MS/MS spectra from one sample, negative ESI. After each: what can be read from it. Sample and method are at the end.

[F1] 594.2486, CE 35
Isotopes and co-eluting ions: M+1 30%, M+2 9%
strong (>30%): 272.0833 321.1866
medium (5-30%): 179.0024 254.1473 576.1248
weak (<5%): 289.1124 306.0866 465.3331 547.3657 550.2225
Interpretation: Ranked ion formulas (unconfirmed): C28H40N3O9S- (score 0.39, explains 72%). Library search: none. Observed at 67.3 min.

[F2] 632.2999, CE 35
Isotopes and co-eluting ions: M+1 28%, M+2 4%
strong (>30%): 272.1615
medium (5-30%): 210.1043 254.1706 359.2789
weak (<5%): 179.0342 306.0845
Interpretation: Ranked ion formulas (unconfirmed): C32H46N3O8S- (score 0.14, explains 100%). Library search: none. Observed at 67.4 min.

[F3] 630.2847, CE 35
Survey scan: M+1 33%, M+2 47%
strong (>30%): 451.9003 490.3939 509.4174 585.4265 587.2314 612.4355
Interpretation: Ion formula probably C35H41ClN5O4-. Much of the strong signal is not assigned to this ion. Observed at 67.5 min.

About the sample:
Listed for the study as a whole: Petroselinum crispum, blank sample
MS platform: LTQ-FT (Thermo Fisher Scientific)
Sample metadata: organism: Petroselinum crispum; tissue: root; treatment: cultivation shelf grown; cultivar: Paramount
Project: LC-MS analysis of parsley
